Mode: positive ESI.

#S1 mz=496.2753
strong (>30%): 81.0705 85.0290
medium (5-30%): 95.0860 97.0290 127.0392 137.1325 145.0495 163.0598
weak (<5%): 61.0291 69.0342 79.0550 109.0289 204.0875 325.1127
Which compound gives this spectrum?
Tentatively Jasminoside N, CC(C)=CCCC(C)=CCOC1OC(COC2OC(CO)C(O)C(O)C2O)C(O)C(O)C1O or a related isomer (C22H38O11, [M+NH4]+). Likely class: Prenol lipids. Energy setting: 27.5.
Peaks:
81.0705 = C6H9+
85.0290 = C4H5O2+
95.0860 = C7H11+
97.0290 = C5H5O2+
127.0392 = C6H7O3+
137.1325 = C10H17+
145.0495 = C6H9O4+
163.0598 = C6H11O5+
Ranked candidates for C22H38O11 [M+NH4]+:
Jasminoside N, CC(C)=CCCC(C)=CCOC1OC(COC2OC(CO)C(O)C(O)C2O)C(O)C(O)C1O: 12%
C=CC(C)(CCC=C(C)C)OC1OC(CO)C(OC2OC(CO)C(O)C(O)C2O)C(O)C1O: 9%
CC(C)=CCCC(C)=CCOC1OC(CO)C(OC2OC(CO)C(O)C(O)C2O)C(O)C1O: 6%
C=CC(C)(CCC=C(C)C)OC1OC(COC2OC(CO)C(O)C(O)C2O)C(O)C(O)C1O (in silico): 3%
not listed: 70%

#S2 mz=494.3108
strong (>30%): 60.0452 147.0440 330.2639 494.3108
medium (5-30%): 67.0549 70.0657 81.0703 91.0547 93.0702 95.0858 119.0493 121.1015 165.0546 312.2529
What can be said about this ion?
Ion C27H44NO7+, likely [M+H]+ of C27H43NO7; structure open. Energy setting: 27.5.
Peaks:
60.0452 = C2H6NO+
67.0549 = C5H7+
70.0657 = C4H8N+
81.0703 = C6H9+
91.0547 = C7H7+
93.0702 = C7H9+
95.0858 = C7H11+
119.0493 = C8H7O+
121.1015 = C9H13+
147.0440 = C9H7O2+
165.0546 = C9H9O3+
312.2529 = C18H34NO3+
330.2639 = C18H36NO4+
494.3108 = C27H44NO7+ precursor

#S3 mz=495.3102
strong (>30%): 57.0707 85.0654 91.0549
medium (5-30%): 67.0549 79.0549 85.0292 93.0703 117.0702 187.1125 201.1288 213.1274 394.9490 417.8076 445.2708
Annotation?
Ion formula probably C31H43O5+. Energy setting: 27.5.
Peaks:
57.0707 = C4H9+
67.0549 = C5H7+
79.0549 = C6H7+
85.0292 = C4H5O2+
85.0654 = C5H9O+
91.0549 = C7H7+
93.0703 = C7H9+
117.0702 = C9H9+
187.1125 = C13H15O+
213.1274 = C15H17O+

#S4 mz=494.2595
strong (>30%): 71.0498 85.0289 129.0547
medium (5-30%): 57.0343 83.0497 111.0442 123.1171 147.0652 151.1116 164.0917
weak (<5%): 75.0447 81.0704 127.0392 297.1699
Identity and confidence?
Tentatively CC(C)=CCCC(C)=CC(=O)OC1OC(COC2OC(C)C(O)C(O)C2O)C(O)C(O)C1O or a related isomer (C22H36O11, [M+NH4]+). Energy setting: 27.5.
Peaks:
57.0343 = C3H5O+
71.0498 = C4H7O+
75.0447 = C3H7O2+
81.0704 = C6H9+
83.0497 = C5H7O+
85.0289 = C4H5O2+
111.0442 = C6H7O2+
123.1171 = C9H15+
129.0547 = C6H9O3+
147.0652 = C6H11O4+
151.1116 = C10H15O+
164.0917 = C6H14NO4+
297.1699 = C16H25O5+
Ranked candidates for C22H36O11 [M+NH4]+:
CC(C)=CCCC(C)=CC(=O)OC1OC(COC2OC(C)C(O)C(O)C2O)C(O)C(O)C1O: 22%
not listed: 78%

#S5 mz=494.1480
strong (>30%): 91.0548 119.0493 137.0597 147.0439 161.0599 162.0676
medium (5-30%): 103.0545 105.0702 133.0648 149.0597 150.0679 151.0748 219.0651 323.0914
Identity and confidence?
Ion formula probably C23H28NO9S+. Energy setting: 27.5.
Peaks:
91.0548 = C7H7+
103.0545 = C8H7+
105.0702 = C8H9+
119.0493 = C8H7O+
133.0648 = C9H9O+
137.0597 = C8H9O2+
147.0439 = C9H7O2+
149.0597 = C9H9O2+
150.0679 = C9H10O2+•
151.0748 = C9H11O2+
161.0599 = C10H9O2+
162.0676 = C10H10O2+•
219.0651 = C12H11O4+
323.0914 = C19H15O5+

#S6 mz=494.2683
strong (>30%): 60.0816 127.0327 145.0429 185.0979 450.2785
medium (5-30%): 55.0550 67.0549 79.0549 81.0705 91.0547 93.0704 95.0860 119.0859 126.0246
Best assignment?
Losses from the precursor: CO2 to 450.2785. By mass alone: 119.0859 C9H11+, 95.0860 C7H11+, 93.0704 C7H9+, 91.0547 C7H7+, 81.0705 C6H9+, 79.0549 C6H7+. Formula candidates: C25H40N3O5S+ (86% of fragment height). Energy setting: 27.5.

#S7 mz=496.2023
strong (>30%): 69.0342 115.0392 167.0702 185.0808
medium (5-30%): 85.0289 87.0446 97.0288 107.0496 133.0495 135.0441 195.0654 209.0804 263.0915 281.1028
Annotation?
[M+NH4]+ of C20H30O13; probably Kelampayoside A, COc1cc(OC2OC(COC3OCC(O)(CO)C3O)C(O)C(O)C2O)cc(OC)c1OC or a near isomer. Energy setting: 27.5.
Peaks:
69.0342 = C4H5O+
85.0289 = C4H5O2+
87.0446 = C4H7O2+
97.0288 = C5H5O2+
107.0496 = C7H7O+
115.0392 = C5H7O3+
133.0495 = C5H9O4+
135.0441 = C8H7O2+
167.0702 = C9H11O3+
185.0808 = C9H13O4+
195.0654 = C10H11O4+
209.0804 = C11H13O4+
263.0915 = C14H15O5+

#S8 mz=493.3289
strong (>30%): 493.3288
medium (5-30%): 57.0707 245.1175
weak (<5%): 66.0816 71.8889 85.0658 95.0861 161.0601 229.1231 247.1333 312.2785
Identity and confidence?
Ion formula probably C30H46NaO4+. Energy setting: 27.5.
Peaks:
57.0707 = C4H9+
85.0658 = C5H9O+
95.0861 = C7H11+
161.0601 = C10H9O2+
229.1231 = C15H17O2+
245.1175 = C15H17O3+
247.1333 = C15H19O3+
493.3288 = C30H46NaO4+ precursor
Ranked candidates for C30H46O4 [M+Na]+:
11-Keto-beta-boswellic acid, CC1CCC2(C)CCC3(C)C(=CC(=O)C4C5(C)CCC(O)C(C)(C(=O)O)C5CCC43C)C2C1C: 13%
not listed: 87%

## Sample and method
Source given for the study: Ginkgo biloba
Mass spectrometer: Q Exactive
Data set: Reference metabolome of Ginkgo biloba, several tissues, redundant spectra removed
